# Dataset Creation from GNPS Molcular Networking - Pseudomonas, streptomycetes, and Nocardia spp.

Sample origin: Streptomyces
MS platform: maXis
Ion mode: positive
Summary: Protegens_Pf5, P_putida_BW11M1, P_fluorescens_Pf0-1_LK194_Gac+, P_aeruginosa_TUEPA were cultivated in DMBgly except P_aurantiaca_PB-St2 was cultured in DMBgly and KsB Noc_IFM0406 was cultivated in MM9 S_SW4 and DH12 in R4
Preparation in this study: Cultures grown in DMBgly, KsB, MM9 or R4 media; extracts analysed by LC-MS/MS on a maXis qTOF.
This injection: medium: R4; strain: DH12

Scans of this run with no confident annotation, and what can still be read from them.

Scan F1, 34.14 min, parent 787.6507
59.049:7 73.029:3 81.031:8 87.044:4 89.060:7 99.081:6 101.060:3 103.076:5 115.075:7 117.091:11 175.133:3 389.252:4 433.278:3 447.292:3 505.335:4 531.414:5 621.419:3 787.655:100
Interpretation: Fragments with one fitting formula: 117.091 C6H13O2+, 115.075 C6H11O2+, 103.076 C5H11O2+, 101.060 C5H9O2+, 99.081 C6H11O+, 89.060 C4H9O2+, 87.044 C4H7O2+, 73.029 C3H5O2+, 59.049 C3H7O+.

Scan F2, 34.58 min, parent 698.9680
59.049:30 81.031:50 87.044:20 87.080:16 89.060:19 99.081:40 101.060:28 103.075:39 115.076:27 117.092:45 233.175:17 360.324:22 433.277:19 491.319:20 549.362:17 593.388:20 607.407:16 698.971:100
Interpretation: Fragments with one fitting formula: 117.092 C6H13O2+, 115.076 C6H11O2+, 103.075 C5H11O2+, 101.060 C5H9O2+, 99.081 C6H11O+, 89.060 C4H9O2+, 87.044 C4H7O2+, 59.049 C3H7O+.

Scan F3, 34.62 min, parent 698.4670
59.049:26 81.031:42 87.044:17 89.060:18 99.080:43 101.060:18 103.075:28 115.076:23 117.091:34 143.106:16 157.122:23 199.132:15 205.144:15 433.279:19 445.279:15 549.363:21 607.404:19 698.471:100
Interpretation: Neutral losses: C3H9NO2 to 607.404. Fragments with one fitting formula: 117.091 C6H13O2+, 115.076 C6H11O2+, 103.075 C5H11O2+, 101.060 C5H9O2+, 89.060 C4H9O2+, 87.044 C4H7O2+, 59.049 C3H7O+.

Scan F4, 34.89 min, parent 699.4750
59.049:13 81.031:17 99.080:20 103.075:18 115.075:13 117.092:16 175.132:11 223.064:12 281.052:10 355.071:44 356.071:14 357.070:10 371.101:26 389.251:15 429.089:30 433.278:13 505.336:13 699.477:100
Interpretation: Fragments with one fitting formula: 117.092 C6H13O2+, 115.075 C6H11O2+, 59.049 C3H7O+.

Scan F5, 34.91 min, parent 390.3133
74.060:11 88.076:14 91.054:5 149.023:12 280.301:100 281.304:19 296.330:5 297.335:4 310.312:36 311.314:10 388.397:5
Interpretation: Fragments with one fitting formula: 88.076 C4H10NO+, 74.060 C3H8NO+. Tentative formulas, best first: C21H45NO3P+ (score 0.08, explains 54%).

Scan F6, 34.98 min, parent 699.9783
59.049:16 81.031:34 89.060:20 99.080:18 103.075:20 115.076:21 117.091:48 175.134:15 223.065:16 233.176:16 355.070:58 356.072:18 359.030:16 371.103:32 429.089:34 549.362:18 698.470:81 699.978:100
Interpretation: Fragments with one fitting formula: 117.091 C6H13O2+, 115.076 C6H11O2+, 103.075 C5H11O2+, 89.060 C4H9O2+, 59.049 C3H7O+.

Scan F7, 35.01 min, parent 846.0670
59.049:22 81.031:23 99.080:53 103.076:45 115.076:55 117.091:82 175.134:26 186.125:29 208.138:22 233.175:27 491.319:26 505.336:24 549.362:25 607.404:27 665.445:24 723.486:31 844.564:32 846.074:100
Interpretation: Fragments with one fitting formula: 117.091 C6H13O2+, 115.076 C6H11O2+, 103.076 C5H11O2+, 99.080 C6H11O+, 59.049 C3H7O+.

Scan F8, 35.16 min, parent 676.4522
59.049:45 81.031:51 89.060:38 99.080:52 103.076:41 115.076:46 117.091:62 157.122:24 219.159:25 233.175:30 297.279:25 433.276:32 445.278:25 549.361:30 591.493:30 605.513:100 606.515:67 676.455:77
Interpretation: Fragments with one fitting formula: 117.091 C6H13O2+, 115.076 C6H11O2+, 103.076 C5H11O2+, 99.080 C6H11O+, 89.060 C4H9O2+, 59.049 C3H7O+.

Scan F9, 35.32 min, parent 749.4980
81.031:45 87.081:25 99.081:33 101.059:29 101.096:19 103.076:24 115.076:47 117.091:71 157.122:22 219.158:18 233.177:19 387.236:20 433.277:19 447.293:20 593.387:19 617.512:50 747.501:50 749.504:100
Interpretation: Fragments with one fitting formula: 157.122 C9H17O2+, 117.091 C6H13O2+, 115.076 C6H11O2+, 103.076 C5H11O2+, 101.096 C6H13O+, 99.081 C6H11O+, 87.081 C5H11O+.

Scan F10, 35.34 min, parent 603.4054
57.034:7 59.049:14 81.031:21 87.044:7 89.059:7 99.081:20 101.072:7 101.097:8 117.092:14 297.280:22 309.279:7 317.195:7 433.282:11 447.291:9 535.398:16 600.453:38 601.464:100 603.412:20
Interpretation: Fragments with one fitting formula: 117.092 C6H13O2+, 99.081 C6H11O+, 89.059 C4H9O2+, 87.044 C4H7O2+, 59.049 C3H7O+, 57.034 C3H5O+.

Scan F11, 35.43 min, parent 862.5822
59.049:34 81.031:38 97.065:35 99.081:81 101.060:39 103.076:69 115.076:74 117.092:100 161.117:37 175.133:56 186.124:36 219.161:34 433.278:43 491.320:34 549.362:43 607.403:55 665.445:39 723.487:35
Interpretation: Fragments with one fitting formula: 117.092 C6H13O2+, 115.076 C6H11O2+, 103.076 C5H11O2+, 101.060 C5H9O2+, 99.081 C6H11O+, 97.065 C6H9O+, 59.049 C3H7O+.

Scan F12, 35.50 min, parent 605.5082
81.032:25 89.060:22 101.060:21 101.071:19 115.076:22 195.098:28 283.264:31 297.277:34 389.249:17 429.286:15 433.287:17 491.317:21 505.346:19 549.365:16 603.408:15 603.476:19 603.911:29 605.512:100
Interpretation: Fragments with one fitting formula: 115.076 C6H11O2+, 101.071 C4H9N2O+, 101.060 C5H9O2+, 89.060 C4H9O2+.

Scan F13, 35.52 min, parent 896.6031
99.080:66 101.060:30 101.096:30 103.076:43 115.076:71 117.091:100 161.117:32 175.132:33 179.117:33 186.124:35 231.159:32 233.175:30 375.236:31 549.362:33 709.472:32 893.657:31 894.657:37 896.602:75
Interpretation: Fragments with one fitting formula: 161.117 C8H17O3+, 117.091 C6H13O2+, 115.076 C6H11O2+, 103.076 C5H11O2+, 99.080 C6H11O+.

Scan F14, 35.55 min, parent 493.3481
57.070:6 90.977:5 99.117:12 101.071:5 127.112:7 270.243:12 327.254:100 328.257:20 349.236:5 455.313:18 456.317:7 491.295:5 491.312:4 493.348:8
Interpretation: Tentative composition C27H50NaO6+.
Peaks:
- 57.070 = C4H9+
- 99.117 = C7H15+
- 127.112 = C8H15O+
- 327.254 = C19H35O4+
- 349.236 = C19H34NaO4+
- 493.348 = C27H50NaO6+ (precursor)

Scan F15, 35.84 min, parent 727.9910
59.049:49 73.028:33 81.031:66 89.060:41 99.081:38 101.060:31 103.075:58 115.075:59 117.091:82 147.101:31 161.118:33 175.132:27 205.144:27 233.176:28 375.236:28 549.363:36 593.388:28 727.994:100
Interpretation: Fragments with one fitting formula: 161.118 C8H17O3+, 117.091 C6H13O2+, 115.075 C6H11O2+, 101.060 C5H9O2+, 99.081 C6H11O+, 89.060 C4H9O2+, 73.028 C3H5O2+, 59.049 C3H7O+.

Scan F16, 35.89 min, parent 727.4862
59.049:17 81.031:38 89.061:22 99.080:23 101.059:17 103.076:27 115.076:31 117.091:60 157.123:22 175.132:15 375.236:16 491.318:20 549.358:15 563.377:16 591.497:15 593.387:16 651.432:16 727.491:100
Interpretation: Fragments with one fitting formula: 157.123 C9H17O2+, 117.091 C6H13O2+, 103.076 C5H11O2+, 99.080 C6H11O+, 89.061 C4H9O2+, 59.049 C3H7O+.

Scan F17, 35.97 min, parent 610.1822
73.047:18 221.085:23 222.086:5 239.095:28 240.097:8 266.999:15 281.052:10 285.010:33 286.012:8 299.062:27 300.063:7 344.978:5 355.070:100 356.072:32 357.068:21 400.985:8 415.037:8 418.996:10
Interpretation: Reads as siloxane background ion.

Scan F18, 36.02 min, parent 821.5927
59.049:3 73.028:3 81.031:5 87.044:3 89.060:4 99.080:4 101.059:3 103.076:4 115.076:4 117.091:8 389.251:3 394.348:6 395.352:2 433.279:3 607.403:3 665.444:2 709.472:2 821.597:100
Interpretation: Fragments with one fitting formula: 117.091 C6H13O2+, 115.076 C6H11O2+, 103.076 C5H11O2+, 99.080 C6H11O+, 89.060 C4H9O2+, 87.044 C4H7O2+, 73.028 C3H5O2+, 59.049 C3H7O+.

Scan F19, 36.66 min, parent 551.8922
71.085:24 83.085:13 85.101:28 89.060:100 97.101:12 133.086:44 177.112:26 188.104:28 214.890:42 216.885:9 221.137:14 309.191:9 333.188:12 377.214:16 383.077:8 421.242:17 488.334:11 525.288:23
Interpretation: Fragments with one fitting formula: 133.086 C6H13O3+, 97.101 C7H13+, 89.060 C4H9O2+, 85.101 C6H13+, 83.085 C6H11+, 71.085 C5H11+.

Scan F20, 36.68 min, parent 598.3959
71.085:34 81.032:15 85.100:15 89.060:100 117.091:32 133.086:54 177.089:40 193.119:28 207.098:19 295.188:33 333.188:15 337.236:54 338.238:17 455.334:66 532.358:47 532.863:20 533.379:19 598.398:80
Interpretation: Fragments with one fitting formula: 133.086 C6H13O3+, 117.091 C6H13O2+, 89.060 C4H9O2+, 71.085 C5H11+.

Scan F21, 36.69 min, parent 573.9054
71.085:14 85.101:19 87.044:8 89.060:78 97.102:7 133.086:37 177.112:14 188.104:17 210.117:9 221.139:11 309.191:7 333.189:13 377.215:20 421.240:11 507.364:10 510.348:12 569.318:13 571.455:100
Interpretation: Fragments with one fitting formula: 133.086 C6H13O3+, 97.102 C7H13+, 89.060 C4H9O2+, 87.044 C4H7O2+, 85.101 C6H13+, 71.085 C5H11+.

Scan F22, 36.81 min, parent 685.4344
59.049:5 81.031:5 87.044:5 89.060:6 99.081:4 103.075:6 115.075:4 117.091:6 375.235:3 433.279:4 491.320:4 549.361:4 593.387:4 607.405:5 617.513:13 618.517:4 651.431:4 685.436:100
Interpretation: Fragments with one fitting formula: 117.091 C6H13O2+, 99.081 C6H11O+, 89.060 C4H9O2+, 87.044 C4H7O2+, 59.049 C3H7O+.

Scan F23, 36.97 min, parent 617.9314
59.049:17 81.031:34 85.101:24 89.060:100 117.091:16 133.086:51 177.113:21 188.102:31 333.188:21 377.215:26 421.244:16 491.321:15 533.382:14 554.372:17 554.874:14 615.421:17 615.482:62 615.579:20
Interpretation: Fragments with one fitting formula: 133.086 C6H13O3+, 89.060 C4H9O2+, 85.101 C6H13+, 59.049 C3H7O+.

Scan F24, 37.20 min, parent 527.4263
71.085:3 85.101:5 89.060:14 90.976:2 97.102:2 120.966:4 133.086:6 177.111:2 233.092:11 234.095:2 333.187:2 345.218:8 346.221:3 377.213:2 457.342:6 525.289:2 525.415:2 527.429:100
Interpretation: Fragments with one fitting formula: 133.086 C6H13O3+, 97.102 C7H13+, 89.060 C4H9O2+, 71.085 C5H11+.

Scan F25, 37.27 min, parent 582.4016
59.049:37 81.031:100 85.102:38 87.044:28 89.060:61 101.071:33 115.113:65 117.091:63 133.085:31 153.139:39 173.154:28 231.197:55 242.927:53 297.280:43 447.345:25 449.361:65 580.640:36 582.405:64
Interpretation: Fragments with one fitting formula: 173.154 C10H21O2+, 153.139 C9H17N2+, 117.091 C6H13O2+, 101.071 C4H9N2O+, 89.060 C4H9O2+, 87.044 C4H7O2+, 59.049 C3H7O+.
